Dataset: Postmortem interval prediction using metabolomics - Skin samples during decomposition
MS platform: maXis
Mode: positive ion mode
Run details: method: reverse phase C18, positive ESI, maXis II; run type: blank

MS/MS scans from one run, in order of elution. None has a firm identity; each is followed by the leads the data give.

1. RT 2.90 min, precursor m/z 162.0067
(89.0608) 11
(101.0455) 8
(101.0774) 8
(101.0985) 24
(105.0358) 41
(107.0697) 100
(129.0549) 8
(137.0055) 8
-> No confident formula. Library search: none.

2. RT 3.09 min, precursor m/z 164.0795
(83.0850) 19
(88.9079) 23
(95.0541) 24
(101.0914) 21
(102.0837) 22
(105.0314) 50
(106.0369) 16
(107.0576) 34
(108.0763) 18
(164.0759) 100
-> Tentative composition C10H11O2+. The selected precursor is its M+1 isotope peak.

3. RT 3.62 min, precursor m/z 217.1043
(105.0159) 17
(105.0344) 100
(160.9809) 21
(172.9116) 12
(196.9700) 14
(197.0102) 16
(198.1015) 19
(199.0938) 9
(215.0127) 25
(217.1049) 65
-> Ranked ion formulas (unconfirmed): C9H14N4NaO+ 0.13. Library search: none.

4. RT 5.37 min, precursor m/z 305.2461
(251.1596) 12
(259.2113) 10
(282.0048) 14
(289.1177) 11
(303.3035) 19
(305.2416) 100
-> Tentative composition C18H34NaO2+. This ion alone may not settle the call.
